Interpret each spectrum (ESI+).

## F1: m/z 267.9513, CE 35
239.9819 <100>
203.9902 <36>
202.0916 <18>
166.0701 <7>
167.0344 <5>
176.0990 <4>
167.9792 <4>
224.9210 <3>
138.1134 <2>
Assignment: Likely inorganic or metal-containing ion. A better scan would help confirm this. Confidence 0.78. Observed at 166 s.

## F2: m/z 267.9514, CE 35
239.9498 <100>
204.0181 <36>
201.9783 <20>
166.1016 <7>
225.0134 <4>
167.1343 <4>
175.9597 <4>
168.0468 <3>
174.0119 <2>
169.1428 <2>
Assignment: Likely inorganic or metal-containing ion. Confidence 0.80. Observed at 172 s.

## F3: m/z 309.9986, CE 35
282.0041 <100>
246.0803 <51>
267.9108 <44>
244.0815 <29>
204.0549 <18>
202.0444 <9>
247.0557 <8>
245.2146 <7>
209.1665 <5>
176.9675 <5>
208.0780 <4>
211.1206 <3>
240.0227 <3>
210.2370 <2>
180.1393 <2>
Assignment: Likely inorganic or metal-containing ion. A better scan would help confirm this. Confidence 0.78. Observed at 175 s.

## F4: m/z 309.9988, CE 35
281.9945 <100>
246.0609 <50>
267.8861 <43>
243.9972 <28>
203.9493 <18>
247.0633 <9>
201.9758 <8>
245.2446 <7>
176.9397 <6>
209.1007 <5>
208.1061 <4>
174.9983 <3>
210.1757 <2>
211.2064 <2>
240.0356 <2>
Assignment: Likely inorganic or metal-containing ion. A better scan would help confirm this. Confidence 0.78. Observed at 172 s.

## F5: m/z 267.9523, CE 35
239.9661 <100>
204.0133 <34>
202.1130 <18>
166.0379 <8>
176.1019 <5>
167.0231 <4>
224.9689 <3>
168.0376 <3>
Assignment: Likely inorganic or metal-containing ion. A better scan would help confirm this. Confidence 0.78. Observed at 169 s.

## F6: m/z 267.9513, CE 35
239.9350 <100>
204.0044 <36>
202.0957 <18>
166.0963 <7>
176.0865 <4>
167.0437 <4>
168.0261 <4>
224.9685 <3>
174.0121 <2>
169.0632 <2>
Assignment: Likely inorganic or metal-containing ion. A better scan would help confirm this. Confidence 0.78. Observed at 178 s.

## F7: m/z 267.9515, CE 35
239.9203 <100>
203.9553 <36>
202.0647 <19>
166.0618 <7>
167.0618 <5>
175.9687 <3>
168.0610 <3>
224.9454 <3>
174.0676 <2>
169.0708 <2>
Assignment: Likely inorganic or metal-containing ion. A better scan would help confirm this. Confidence 0.78. Observed at 177 s.

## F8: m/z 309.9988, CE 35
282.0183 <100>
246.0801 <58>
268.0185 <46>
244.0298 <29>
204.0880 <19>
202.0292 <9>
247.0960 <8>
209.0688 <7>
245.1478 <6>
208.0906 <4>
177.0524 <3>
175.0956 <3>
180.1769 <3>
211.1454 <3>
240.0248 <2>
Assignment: Likely inorganic or metal-containing ion. A better scan would help confirm this. Confidence 0.78. Observed at 170 s.

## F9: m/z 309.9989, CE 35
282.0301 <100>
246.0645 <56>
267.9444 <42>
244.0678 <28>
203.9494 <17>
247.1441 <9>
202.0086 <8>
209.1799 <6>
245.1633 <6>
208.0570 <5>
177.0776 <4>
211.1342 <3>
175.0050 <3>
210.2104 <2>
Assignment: Likely inorganic or metal-containing ion. A better scan would help confirm this. Confidence 0.78. Observed at 179 s.

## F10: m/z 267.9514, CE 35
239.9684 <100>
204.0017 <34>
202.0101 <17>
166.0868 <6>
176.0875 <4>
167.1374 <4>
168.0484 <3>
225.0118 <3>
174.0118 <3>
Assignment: Likely inorganic or metal-containing ion. A better scan would help confirm this. Confidence 0.78. Observed at 167 s.

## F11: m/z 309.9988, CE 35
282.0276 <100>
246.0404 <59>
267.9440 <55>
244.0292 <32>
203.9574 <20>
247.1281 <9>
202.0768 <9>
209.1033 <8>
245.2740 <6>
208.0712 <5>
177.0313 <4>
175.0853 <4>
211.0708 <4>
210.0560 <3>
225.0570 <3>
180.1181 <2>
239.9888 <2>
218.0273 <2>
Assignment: Likely inorganic or metal-containing ion. A better scan would help confirm this. Confidence 0.78. Observed at 173 s.

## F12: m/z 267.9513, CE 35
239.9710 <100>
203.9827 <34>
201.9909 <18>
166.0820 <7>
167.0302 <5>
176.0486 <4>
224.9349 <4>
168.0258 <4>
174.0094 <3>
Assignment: Likely inorganic or metal-containing ion. Confidence 0.80. Observed at 175 s.

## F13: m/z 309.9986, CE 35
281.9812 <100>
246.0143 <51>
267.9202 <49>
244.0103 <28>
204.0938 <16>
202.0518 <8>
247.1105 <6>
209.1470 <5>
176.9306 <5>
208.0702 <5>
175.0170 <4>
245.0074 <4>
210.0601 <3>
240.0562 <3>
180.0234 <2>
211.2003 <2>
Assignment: Likely inorganic or metal-containing ion. A better scan would help confirm this. Confidence 0.78. Observed at 176 s.

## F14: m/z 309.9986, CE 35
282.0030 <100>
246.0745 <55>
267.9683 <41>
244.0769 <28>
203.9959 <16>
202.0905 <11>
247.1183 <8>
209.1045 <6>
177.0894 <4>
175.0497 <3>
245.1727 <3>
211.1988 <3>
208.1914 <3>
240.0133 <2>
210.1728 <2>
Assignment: Likely inorganic or metal-containing ion. A better scan would help confirm this. Confidence 0.78. Observed at 181 s.

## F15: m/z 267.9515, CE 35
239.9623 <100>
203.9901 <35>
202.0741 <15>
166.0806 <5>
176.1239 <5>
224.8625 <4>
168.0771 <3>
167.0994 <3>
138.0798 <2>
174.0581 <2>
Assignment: Likely inorganic or metal-containing ion. A better scan would help confirm this. Confidence 0.78. Observed at 174 s.

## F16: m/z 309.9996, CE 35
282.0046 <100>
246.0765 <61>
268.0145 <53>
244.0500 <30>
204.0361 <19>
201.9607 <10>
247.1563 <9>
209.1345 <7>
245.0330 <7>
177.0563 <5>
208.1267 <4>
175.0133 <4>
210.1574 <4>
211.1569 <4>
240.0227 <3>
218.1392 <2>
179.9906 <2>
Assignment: Likely inorganic or metal-containing ion. A better scan would help confirm this. Confidence 0.78. Observed at 168 s.

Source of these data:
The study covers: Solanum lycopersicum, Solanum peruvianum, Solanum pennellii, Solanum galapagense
Acquired on: LTQ-FT (Thermo Fisher Scientific)
Sample: cultivar: LA1589; tissue: fruit; organism: Solanum pimpinellifolium
Project: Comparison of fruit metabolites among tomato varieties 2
